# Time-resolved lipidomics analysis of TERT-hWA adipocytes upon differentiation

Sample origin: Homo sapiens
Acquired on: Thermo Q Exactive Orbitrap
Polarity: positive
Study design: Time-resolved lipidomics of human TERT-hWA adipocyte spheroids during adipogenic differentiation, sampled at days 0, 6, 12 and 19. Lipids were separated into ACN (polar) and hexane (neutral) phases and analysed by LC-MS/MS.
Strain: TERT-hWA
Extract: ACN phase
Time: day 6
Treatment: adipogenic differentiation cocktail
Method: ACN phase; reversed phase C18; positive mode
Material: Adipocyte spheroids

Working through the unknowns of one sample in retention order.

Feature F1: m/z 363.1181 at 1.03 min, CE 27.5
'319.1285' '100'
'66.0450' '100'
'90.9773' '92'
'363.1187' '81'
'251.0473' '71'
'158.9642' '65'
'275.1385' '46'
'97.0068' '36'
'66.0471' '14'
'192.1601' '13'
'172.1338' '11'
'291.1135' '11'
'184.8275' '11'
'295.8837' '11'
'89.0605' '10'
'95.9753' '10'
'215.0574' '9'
Neutral losses: CO2 to 319.1285. Fragments with one fitting formula: 172.1338 C9H18NO2+. Formula: undetermined. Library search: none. The spectrum may be mixed.

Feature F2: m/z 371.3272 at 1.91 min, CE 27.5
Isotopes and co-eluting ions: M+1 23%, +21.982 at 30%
'268.2640' '100' [C17H34NO+]
The ion is C21H43N2O3+. A better scan would help confirm this.

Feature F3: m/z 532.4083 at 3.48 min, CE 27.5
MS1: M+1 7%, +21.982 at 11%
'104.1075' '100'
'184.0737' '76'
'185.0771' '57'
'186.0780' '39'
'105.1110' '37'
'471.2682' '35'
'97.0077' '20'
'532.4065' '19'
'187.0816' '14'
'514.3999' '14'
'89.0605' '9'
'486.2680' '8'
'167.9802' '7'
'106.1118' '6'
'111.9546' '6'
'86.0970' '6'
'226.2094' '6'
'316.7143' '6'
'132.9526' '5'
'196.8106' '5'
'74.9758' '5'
Fragments with one fitting formula: 104.1075 C5H14NO+, 86.0970 C5H12N+. Formula: undetermined. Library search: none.

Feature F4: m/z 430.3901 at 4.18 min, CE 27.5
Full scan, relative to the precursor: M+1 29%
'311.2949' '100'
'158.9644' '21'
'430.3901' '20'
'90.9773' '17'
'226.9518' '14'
Formula candidates: C25H52NO4+ (score 0.57, explains 39%). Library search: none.

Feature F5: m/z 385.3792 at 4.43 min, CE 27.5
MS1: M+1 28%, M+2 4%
'324.3266' '100' [C21H42NO+]
'164.9210' '8'
'232.9085' '5'
'273.0292' '4'
'385.3798' '4' [C23H49N2O2+ precursor]
'97.0055' '3'
'329.1744' '3'
'249.8987' '2'
'180.8945' '2'
C23H49N2O2+; most likely C23H48N2O2 as [M+H]+. No structure assigned.
Candidates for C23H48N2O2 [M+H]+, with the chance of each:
- N,N-dimethyl-3-(octadecanoylamino)propan-1-amine oxide, CCCCCCCCCCCCCCCCCC(=O)NCCC[N+](C)(C)[O-] (41%)
- not listed (59%)

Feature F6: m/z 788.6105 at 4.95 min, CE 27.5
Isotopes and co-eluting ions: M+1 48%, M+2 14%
'89.0604' '100' [C4H9O2+]
'133.0863' '67' [C6H13O3+]
'65.9035' '63'
'71.0863' '39' [C5H11+]
'57.0708' '33' [C4H9+]
'97.0070' '21'
'85.1019' '20' [C6H13+]
'227.2010' '18' [C14H27O2+]
'73.0656' '17' [C4H9O+]
'149.1176' '15' [C7H17O3+]
'177.1124' '13' [C8H17O4+]
'117.0914' '11' [C6H13O2+]
'184.0735' '11' [C9H12O4+•]
'87.0446' '9' [C4H7O2+]
'69.0707' '7' [C5H9+]
'83.0863' '6' [C6H11+]
'90.9773' '6'
'650.8646' '5'
'567.5919' '5'
'97.1020' '5' [C7H13+]
'759.0396' '5'
'473.9849' '5'
'451.7165' '5'
'99.1173' '5' [C7H15+]
'107.0708' '4' [C4H11O3+]
'186.1314' '4'
'180.8726' '4'
'131.0712' '4' [C6H11O3+]
[M+NH4]+ of C40H82O13; a weak lead is CCCCCCCCCCCCCCCCOCCOCCOCCOCCOCCOCCOCCOCCOCCOCCOCCOCCO or something close to it.
Candidates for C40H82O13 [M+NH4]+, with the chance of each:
- CCCCCCCCCCCCCCCCOCCOCCOCCOCCOCCOCCOCCOCCOCCOCCOCCOCCO (52%)
- CCCCCCCCCCCCC(CC)COCCOCCOCCOCCOCCOCCOCCOCCOCCOCCOCCOCCO (3%)
- not listed (45%)

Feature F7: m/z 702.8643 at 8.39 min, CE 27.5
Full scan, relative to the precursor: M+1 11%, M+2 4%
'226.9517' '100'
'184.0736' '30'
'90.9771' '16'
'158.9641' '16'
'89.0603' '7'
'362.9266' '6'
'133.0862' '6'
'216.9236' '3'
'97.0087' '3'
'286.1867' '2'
Fragments with one fitting formula: 133.0862 C6H13O3+, 89.0603 C4H9O2+. Formula: undetermined. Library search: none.

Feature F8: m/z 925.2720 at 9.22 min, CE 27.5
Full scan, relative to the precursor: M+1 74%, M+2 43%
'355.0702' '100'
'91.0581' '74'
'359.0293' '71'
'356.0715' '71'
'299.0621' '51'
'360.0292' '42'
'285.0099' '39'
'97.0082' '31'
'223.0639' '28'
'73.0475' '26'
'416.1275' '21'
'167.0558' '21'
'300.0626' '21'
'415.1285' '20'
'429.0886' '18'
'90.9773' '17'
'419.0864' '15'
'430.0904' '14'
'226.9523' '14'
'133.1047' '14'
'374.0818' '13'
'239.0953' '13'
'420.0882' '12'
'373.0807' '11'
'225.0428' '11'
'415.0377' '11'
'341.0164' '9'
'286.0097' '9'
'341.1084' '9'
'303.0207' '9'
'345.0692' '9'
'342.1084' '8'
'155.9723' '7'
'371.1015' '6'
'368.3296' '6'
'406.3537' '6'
Reads as siloxane background ion.

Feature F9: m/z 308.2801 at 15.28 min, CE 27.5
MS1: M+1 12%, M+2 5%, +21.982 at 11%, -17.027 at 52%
'151.0968' '100' [C6H15O4+]
'89.0605' '84'
'71.0863' '33' [C5H11+]
'85.1019' '31' [C6H13+]
'133.0861' '27'
'101.0603' '26' [C5H9O2+]
'57.0708' '23' [C4H9+]
'164.9210' '18'
'248.2017' '17'
'97.0066' '14'
'107.0709' '12' [C4H11O3+]
'149.1176' '10' [C7H17O3+]
'291.2539' '9' [C16H35O4+]
'90.9774' '8'
'69.0707' '7' [C5H9+]
'191.8821' '6'
'220.7907' '6'
'187.0300' '5'
'56.9452' '4'
[M+NH4]+ of C16H34O4; a weak lead is 2-[2-(2-decoxyethoxy)ethoxy]ethanol, CCCCCCCCCCOCCOCCOCCO or something close to it.
Candidates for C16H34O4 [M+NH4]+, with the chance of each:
- 2-[2-(2-decoxyethoxy)ethoxy]ethanol, CCCCCCCCCCOCCOCCOCCO (39%)
- 2-[2-(2-decan-2-yloxyethoxy)ethoxy]ethanol, CCCCCCCCC(C)OCCOCCOCCO (18%)
- not listed (43%)

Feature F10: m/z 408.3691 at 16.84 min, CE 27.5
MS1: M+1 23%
'195.1232' '100' [C8H19O5+]
'89.0604' '89'
'133.0863' '80'
'251.0471' '38'
'90.9773' '23'
'107.0708' '19' [C4H11O3+]
'97.0080' '18'
'177.1126' '17'
'57.0708' '13' [C4H9+]
'311.1046' '10'
'232.9101' '9'
'71.0863' '9' [C5H11+]
'151.0968' '8' [C6H15O4+]
'178.9024' '8'
'197.1902' '8' [C13H25O+]
'158.9647' '7'
'149.1178' '7' [C7H17O3+]
'395.9426' '7'
'204.9556' '7'
'189.1530' '6'
'237.0961' '6'
'287.7745' '6'
'182.9374' '6'
'204.9131' '5'
Ion formula probably C22H50NO5+.
Candidates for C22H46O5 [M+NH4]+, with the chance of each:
- 2-[2-[2-(2-tetradecoxyethoxy)ethoxy]ethoxy]ethanol, CCCCCCCCCCCCCCOCCOCCOCCOCCO (39%)
- CCCCCCCCCCCCC(C)OCCOCCOCCOCCO (in silico) (3%)
- not listed (58%)

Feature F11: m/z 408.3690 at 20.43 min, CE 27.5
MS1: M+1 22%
'195.1231' '100' [C8H19O5+]
'89.0604' '88'
'133.0863' '57'
'97.0083' '33'
'90.9773' '25'
'251.0469' '25'
'107.0709' '23' [C4H11O3+]
'232.9105' '19'
'178.9021' '15'
'97.0049' '10'
'177.1124' '8'
'158.9642' '8'
'229.2389' '8'
'151.0966' '8' [C6H15O4+]
'149.1175' '5' [C7H17O3+]
'235.1335' '5'
'280.1399' '5'
'162.8547' '5'
'165.8621' '5'
'204.9539' '5'
'178.8945' '5'
'197.1129' '5'
'365.2328' '4'
'93.0207' '4'
'69.9686' '4'
'92.0408' '4'
Ion formula probably C22H50NO5+.
Candidates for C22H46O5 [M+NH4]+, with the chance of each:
- 2-[2-[2-(2-tetradecoxyethoxy)ethoxy]ethoxy]ethanol, CCCCCCCCCCCCCCOCCOCCOCCOCCO (39%)
- CCCCCCCCCCCCC(C)OCCOCCOCCOCCO (in silico) (3%)
- not listed (58%)

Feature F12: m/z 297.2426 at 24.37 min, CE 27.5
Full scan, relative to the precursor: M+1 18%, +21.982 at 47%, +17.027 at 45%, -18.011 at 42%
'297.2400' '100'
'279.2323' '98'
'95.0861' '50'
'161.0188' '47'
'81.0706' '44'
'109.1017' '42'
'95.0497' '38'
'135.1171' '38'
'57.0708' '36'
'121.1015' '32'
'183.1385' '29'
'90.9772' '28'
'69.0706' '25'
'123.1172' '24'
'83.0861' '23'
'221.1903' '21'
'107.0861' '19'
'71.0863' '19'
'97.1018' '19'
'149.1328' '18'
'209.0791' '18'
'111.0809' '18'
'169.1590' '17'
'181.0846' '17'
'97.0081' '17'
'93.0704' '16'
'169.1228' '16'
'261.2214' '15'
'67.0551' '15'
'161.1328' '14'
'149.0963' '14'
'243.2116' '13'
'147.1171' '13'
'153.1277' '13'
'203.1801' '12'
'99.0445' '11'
Neutral losses: H2O to 279.2323, 2 H2O to 261.2214, 3 H2O to 243.2116. Fragments with one fitting formula: 169.1590 C11H21O+, 169.1228 C10H17O2+, 153.1277 C10H17O+, 149.1328 C11H17+, 135.1171 C10H15+, 123.1172 C9H15+, 121.1015 C9H13+, 111.0809 C7H11O+, 109.1017 C8H13+, 107.0861 C8H11+, 99.0445 C5H7O2+, 97.1018 C7H13+, 95.0861 C7H11+, 95.0497 C6H7O+, 93.0704 C7H9+, 83.0861 C6H11+. Formula: undetermined. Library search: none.

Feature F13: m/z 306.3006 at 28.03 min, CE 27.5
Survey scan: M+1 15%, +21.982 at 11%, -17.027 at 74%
'219.1747' '100'
'107.0708' '79' [C4H11O3+]
'57.0708' '50' [C4H9+]
'71.0863' '50' [C5H11+]
'89.0603' '39'
'85.1019' '24' [C6H13+]
'113.0601' '19'
'73.0655' '17' [C4H9O+]
'167.1282' '14'
'111.1173' '14' [C8H15+]
'97.0088' '14'
'91.0549' '14'
'69.0707' '12' [C5H9+]
'171.1384' '11'
'288.9554' '10'
'97.0056' '9'
'80.9486' '9'
'99.1173' '8' [C7H15+]
'101.0603' '8' [C5H9O2+]
'87.0447' '8' [C4H7O2+]
'112.1204' '7'
'55.0550' '7' [C4H7+]
'97.0654' '6' [C6H9O+]
'88.0763' '6'
'170.0045' '5'
'260.1986' '5'
'111.0810' '5' [C7H11O+]
Ion formula probably C17H40NO3+.
Candidates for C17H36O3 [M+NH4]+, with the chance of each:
- 7-(6-hydroxy-5,5-dimethylhexoxy)-2,2-dimethylheptan-1-ol, CC(C)(CO)CCCCCOCCCCC(C)(C)CO (8%)
- 2-(2-tridecoxyethoxy)ethanol, CCCCCCCCCCCCCOCCOCCO (5%)
- not listed (87%)

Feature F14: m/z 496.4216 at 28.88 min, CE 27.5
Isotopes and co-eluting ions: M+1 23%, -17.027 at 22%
'133.0863' '100'
'89.0604' '99'
'283.1759' '29' [C12H27O7+]
'177.1127' '19'
'149.1175' '14' [C7H17O3+]
'97.0072' '14'
'195.1233' '6' [C8H19O5+]
'440.2083' '6'
'57.0707' '5' [C4H9+]
'239.1498' '5' [C10H23O6+]
'62.9825' '5'
'114.9434' '5'
'80.9487' '5'
'343.2199' '5'
'197.1911' '4' [C13H25O+]
'184.1698' '4' [C11H22NO+]
'102.1281' '4'
'71.0637' '3'
'126.0449' '3'
'111.9988' '3'
C26H58NO7+; most likely C26H54O7 as [M+NH4]+. No structure assigned.
Candidates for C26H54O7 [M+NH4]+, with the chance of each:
- 3,6,9,12,15,18-Hexaoxadotriacontan-1-ol, CCCCCCCCCCCCCCOCCOCCOCCOCCOCCOCCO (30%)
- CCCCCCCCCCCCC(C)OCCOCCOCCOCCOCCOCCO (in silico) (7%)
- not listed (63%)

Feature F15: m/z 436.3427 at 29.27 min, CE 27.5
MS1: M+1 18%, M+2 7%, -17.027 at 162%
'65.9046' '100'
'149.0236' '74' [C8H5O3+]
'74.0972' '37'
'97.0062' '32'
'167.0343' '30' [C8H7O4+]
'96.9224' '29'
'80.9485' '23'
'65.9027' '23'
'71.0862' '20' [C5H11+]
'209.0813' '16' [C11H13O4+]
'57.0707' '15' [C4H9+]
'102.1282' '15'
'133.0865' '13'
'89.0604' '12'
'97.0652' '12' [C6H9O+]
'106.9510' '11'
'422.9128' '10'
'349.8343' '10'
'300.1261' '10'
'246.1818' '10'
'58.9274' '9'
'289.8502' '8'
'213.2497' '8'
'145.1856' '8'
'97.8880' '7'
Ion formula probably C26H46NO4+.

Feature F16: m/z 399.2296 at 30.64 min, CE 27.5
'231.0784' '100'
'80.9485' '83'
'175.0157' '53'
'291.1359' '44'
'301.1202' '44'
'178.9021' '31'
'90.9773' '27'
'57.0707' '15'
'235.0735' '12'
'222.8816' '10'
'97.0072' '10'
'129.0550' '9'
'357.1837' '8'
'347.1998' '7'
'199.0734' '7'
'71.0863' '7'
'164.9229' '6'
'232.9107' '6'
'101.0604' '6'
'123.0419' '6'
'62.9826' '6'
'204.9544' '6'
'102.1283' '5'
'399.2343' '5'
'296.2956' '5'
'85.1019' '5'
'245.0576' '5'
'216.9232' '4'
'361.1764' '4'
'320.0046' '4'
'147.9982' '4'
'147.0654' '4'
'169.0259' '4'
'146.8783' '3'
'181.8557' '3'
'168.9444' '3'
Fragments with one fitting formula: 129.0550 C6H9O3+, 102.1283 C6H16N+, 101.0604 C5H9O2+. Formula: undetermined. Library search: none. The spectrum may be mixed.
